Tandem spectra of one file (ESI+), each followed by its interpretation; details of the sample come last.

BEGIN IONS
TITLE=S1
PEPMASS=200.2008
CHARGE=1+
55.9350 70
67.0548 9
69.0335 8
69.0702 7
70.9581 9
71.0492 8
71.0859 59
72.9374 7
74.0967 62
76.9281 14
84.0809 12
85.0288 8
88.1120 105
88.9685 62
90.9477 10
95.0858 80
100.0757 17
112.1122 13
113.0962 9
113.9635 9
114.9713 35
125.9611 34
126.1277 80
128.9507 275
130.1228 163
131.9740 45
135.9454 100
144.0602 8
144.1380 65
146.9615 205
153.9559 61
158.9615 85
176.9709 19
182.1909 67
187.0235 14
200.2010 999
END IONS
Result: Likely formula C12H25NO ([M+H]+, ion C12H26NO+). tR 2.6 min.

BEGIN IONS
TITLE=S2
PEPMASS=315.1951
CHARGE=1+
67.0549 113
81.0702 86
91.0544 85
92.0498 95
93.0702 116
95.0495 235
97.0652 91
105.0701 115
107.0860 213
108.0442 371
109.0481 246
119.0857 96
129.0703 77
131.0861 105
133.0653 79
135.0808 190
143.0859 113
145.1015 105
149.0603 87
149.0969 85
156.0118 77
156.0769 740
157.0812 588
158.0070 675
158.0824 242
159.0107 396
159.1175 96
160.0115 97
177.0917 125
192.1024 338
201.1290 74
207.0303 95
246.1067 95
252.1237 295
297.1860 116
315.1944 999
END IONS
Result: The ion is C20H27O3+. tR 2.6 min.

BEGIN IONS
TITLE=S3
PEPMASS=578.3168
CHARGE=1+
67.0547 113 C5H7+
69.0702 141 C5H9+
79.0542 102 C6H7+
81.0701 280 C6H9+
85.0285 103 C4H5O2+
91.0541 103 C7H7+
93.0699 120 C7H9+
95.0491 83 C6H7O+
95.0856 164 C7H11+
97.0649 100 C6H9O+
105.0701 119 C8H9+
109.0644 114 C7H9O+
119.0859 144 C9H11+
121.0648 76 C8H9O+
123.0804 279 C8H11O+
131.0856 111 C10H11+
133.1015 138 C10H13+
135.0805 85 C9H11O+
137.0961 79 C9H13O+
145.1015 82 C11H13+
147.0803 145 C10H11O+
149.0964 95 C10H13O+
151.0755 101 C9H11O2+
161.0963 369 C11H13O+
165.0914 142 C10H13O2+
169.1014 76 C13H13+
173.0965 89 C12H13O+
175.1119 76 C12H15O+
177.0912 76 C11H13O2+
187.1121 87 C13H15O+
271.1695 272 C18H23O2+
289.1784 219 C18H25O3+
345.2067 80
363.2169 431
381.2275 999 C21H33O6+
382.2311 82
END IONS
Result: Best ion formula, uncertain: C27H48NO12+. This scan alone may not settle the call. tR 2.6 min.

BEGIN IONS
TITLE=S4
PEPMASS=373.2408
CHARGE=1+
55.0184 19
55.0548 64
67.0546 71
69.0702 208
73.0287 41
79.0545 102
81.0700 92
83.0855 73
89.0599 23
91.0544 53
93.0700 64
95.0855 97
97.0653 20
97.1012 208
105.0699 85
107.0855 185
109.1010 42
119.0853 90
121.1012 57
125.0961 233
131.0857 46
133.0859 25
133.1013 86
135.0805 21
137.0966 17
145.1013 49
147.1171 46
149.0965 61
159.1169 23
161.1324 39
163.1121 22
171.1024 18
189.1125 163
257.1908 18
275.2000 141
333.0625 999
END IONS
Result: Fragments with one fitting formula: 149.0965 C10H13O+, 133.1013 C10H13+, 121.1012 C9H13+, 119.0853 C9H11+, 107.0855 C8H11+, 105.0699 C8H9+, 97.1012 C7H13+, 95.0855 C7H11+, 93.0700 C7H9+, 91.0544 C7H7+, 83.0855 C6H11+, 81.0700 C6H9+, 79.0545 C6H7+, 69.0702 C5H9+, 67.0546 C5H7+, 55.0548 C4H7+. tR 2.6 min.

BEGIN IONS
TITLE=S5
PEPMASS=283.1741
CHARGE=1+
67.0547 61 C5H7+
73.0285 143 C3H5O2+
79.0545 55 C6H7+
81.0702 77 C6H9+
83.0490 44 C5H7O+
83.0859 67 C6H11+
87.0444 63 C4H7O2+
89.0597 999 C4H9O2+ from *CCOCCO
91.0544 56 C7H7+
93.0700 71 C7H9+
95.0490 38
95.0857 86 C7H11+
107.0857 66 C8H11+
109.0653 59 C7H9O+
109.1011 57 C8H13+
121.0646 41 C8H9O+
121.1016 148 C9H13+
125.0964 67 C8H13O+
131.0857 67 C10H11+
133.0858 412 C6H13O3+ from *CCOCCOCCO
133.1013 83 C10H13+
137.0964 75 C9H13O+
145.1013 72 C11H13+
152.0830 35
153.0898 41
163.1127 131 C11H15O+
177.1113 40
179.1068 43 C11H15O2+
197.0124 41
199.0415 37
221.1175 58
229.1585 59
239.1282 213
239.1493 125 C10H23O6+ (C2H4O lost)
247.1693 146
END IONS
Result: [M+H]+ of C12H26O7, probably Hexaethylene glycol, OCCOCCOCCOCCOCCOCCO. tR 2.6 min.
Possible structures for C12H26O7 [M+H]+ (probability): 0.79 Hexaethylene glycol, OCCOCCOCCOCCOCCOCCO; 0.21 something else

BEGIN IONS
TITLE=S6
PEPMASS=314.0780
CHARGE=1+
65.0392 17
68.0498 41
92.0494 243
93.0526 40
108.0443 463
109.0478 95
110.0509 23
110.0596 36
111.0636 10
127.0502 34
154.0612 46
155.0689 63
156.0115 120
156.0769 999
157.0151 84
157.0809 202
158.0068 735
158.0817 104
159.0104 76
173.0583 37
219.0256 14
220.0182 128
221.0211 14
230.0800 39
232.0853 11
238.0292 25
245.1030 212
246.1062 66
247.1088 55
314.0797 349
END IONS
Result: Best ion formula, uncertain: C18H13NNaO3+. This ion alone may not settle the call. tR 2.6 min.

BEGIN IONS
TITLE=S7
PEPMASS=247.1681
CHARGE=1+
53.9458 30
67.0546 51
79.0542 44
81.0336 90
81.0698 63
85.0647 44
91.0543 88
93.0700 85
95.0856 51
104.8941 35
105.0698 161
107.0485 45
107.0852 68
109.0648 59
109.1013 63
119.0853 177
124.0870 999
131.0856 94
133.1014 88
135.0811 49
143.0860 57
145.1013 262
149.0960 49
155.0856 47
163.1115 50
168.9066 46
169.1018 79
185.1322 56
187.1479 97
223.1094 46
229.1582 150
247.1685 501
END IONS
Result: The ion is C16H23O2+. tR 2.6 min.

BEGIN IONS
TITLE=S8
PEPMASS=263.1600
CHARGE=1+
55.0549 14
56.9095 12
67.0545 17
79.0542 14
81.0701 20
83.0856 18
84.9596 21
85.0652 18
87.0441 28
91.0543 17
93.0699 29
95.0855 27
105.0700 24
107.0856 27
117.0698 31
119.0859 24
121.1012 610 C9H13+
122.1044 87
123.1166 130 C9H15+
124.1208 16
128.1437 15
131.0856 16
135.0809 15
139.1114 130 C9H15O+
140.1146 20
143.0856 20
149.0962 66 C10H13O+
167.1067 999 C10H15O2+ (C4H9NaO lost)
168.1098 220
199.1117 15
227.1276 86
231.1220 67
263.1632 24 C14H24NaO3+ (precursor)
END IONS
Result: Best ion formula, uncertain: C14H24NaO3+. This spectrum alone may not be enough to confirm it. tR 2.6 min.

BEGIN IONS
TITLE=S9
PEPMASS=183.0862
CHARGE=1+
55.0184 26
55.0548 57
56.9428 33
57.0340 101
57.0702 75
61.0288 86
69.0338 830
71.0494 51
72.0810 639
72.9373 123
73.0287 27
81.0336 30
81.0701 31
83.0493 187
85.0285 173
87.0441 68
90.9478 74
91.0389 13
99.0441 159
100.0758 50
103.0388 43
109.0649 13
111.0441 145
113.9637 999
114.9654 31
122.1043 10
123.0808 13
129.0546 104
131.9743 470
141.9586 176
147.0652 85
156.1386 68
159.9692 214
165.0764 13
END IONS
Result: Likely formula C6H14O6 ([M+H]+, ion C6H15O6+). Some main peaks are unassigned, so the spectrum may be mixed. tR 2.7 min.

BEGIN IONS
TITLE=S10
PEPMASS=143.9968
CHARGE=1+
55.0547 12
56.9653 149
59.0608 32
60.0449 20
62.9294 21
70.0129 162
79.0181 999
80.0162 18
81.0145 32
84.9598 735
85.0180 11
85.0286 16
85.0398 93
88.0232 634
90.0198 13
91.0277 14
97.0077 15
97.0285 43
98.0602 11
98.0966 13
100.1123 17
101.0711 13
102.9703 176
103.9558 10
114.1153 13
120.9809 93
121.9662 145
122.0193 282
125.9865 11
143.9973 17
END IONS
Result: Fragments with one fitting formula: 79.0181 C5H3O+. tR 2.7 min.

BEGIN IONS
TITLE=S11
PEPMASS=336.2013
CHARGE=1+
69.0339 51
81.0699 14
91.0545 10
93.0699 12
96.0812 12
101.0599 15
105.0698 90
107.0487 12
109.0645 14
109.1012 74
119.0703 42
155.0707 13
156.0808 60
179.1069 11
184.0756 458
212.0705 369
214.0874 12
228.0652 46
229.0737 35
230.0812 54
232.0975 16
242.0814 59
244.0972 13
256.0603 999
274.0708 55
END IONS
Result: Fragments with one fitting formula: 109.1012 C8H13+, 105.0698 C8H9+, 69.0339 C4H5O+. tR 2.7 min.

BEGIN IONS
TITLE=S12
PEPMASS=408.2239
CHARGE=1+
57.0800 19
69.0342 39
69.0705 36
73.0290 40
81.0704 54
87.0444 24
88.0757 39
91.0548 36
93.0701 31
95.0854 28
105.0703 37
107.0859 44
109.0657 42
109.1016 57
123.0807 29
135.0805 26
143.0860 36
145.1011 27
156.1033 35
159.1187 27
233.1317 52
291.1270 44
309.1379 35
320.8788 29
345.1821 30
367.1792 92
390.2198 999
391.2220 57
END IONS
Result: Best ion formula, uncertain: C18H34NO9+. This scan alone may not settle the call. Some main peaks are unassigned, so the spectrum may be mixed. tR 2.7 min.

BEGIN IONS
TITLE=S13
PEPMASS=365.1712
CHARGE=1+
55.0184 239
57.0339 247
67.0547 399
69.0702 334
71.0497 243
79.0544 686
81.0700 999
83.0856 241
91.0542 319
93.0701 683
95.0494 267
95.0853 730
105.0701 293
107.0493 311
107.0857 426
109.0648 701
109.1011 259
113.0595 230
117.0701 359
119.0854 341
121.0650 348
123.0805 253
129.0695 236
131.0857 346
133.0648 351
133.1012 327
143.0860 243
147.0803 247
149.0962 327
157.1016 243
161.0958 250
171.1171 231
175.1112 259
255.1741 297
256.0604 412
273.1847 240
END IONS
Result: Fragments with one fitting formula: 171.1171 C13H15+, 157.1016 C12H13+, 149.0962 C10H13O+, 143.0860 C11H11+, 133.1012 C10H13+, 131.0857 C10H11+, 129.0695 C10H9+, 123.0805 C8H11O+, 121.0650 C8H9O+, 119.0854 C9H11+, 117.0701 C9H9+, 109.1011 C8H13+, 107.0857 C8H11+, 107.0493 C7H7O+, 105.0701 C8H9+, 95.0853 C7H11+, 95.0494 C6H7O+, 93.0701 C7H9+, 91.0542 C7H7+, 83.0856 C6H11+, 81.0700 C6H9+, 79.0544 C6H7+, 71.0497 C4H7O+, 69.0702 C5H9+, 67.0547 C5H7+, 57.0339 C3H5O+, 55.0184 C3H3O+. Ranked ion formulas (unconfirmed): C16H30O7P+ 0.45. tR 2.7 min.

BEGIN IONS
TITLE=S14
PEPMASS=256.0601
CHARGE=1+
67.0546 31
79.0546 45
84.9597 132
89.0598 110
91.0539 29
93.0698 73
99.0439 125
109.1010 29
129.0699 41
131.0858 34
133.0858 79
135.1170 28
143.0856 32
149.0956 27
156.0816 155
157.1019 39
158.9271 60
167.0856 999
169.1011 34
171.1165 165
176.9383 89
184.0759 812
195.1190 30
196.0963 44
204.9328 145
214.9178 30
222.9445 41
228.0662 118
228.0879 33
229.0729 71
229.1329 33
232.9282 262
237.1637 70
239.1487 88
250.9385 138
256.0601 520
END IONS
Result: Neutral losses: CO to 228.0662. Fragments with one fitting formula: 156.0816 C11H10N+, 89.0598 C4H9O2+. tR 2.7 min.

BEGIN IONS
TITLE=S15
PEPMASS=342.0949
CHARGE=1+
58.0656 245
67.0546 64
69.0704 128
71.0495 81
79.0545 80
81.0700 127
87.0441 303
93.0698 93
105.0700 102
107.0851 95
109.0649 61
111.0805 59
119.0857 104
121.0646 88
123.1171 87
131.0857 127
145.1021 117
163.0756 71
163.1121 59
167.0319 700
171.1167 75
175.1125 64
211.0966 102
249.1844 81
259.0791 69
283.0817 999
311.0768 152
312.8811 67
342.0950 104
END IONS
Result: Fragments with one fitting formula: 163.1121 C11H15O+, 131.0857 C10H11+, 123.1171 C9H15+, 119.0857 C9H11+, 111.0805 C7H11O+, 109.0649 C7H9O+, 107.0851 C8H11+, 105.0700 C8H9+, 93.0698 C7H9+, 87.0441 C4H7O2+, 81.0700 C6H9+, 79.0545 C6H7+, 71.0495 C4H7O+, 69.0704 C5H9+, 67.0546 C5H7+, 58.0656 C3H8N+. Ranked ion formulas (unconfirmed): C16H17NNaO6+ 0.09. tR 2.7 min.

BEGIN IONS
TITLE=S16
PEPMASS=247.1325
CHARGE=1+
67.0546 160 C5H7+
71.0494 99 C4H7O+
79.0543 289 C6H7+
81.0337 339 C5H5O+
81.0700 177 C6H9+
91.0542 546 C7H7+
93.0698 237 C7H9+
95.0492 103 C6H7O+
105.0699 373 C8H9+
107.0491 129 C7H7O+
109.0647 167 C7H9O+
117.0698 362 C9H9+
119.0490 113 C8H7O+
119.0854 381 C9H11+
124.0870 680
129.0696 153 C10H9+
131.0857 214 C10H11+
133.0647 293 C9H9O+
133.1016 153 C10H13+
135.0805 144 C9H11O+
141.0699 187 C11H9+
143.0856 131 C11H11+
144.0808 999
145.0645 162 C10H9O+
147.0803 126 C10H11O+
155.0853 203 C12H11+ (C3H8O3 lost)
161.0960 176 C11H13O+ (C4H6O2 lost)
165.0911 105 C10H13O2+ (C5H6O lost)
169.1015 191 C13H13+ (C2H6O3 lost)
183.1168 125 C14H15+ (CH2O2 + H2O lost)
187.1115 101 C13H15O+ (C2H4O2 lost)
201.0436 132
201.1275 98 C14H17O+ (CH2O2 lost)
211.1121 111 C15H15O+ (2 H2O lost)
229.1221 136 C15H17O2+ (H2O lost)
247.1335 205 C15H19O3+ (precursor)
END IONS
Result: The ion is C15H19O3+. tR 2.7 min.

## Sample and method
Source given for the study: environmental samples
Mass spectrometer: Q Exactive
Preparation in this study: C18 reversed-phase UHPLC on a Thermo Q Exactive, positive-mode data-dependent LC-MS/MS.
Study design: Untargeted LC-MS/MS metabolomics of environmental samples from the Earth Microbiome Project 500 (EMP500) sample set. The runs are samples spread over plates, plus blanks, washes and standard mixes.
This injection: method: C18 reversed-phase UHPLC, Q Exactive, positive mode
Study: EMP 500 Metabolomics
MassIVE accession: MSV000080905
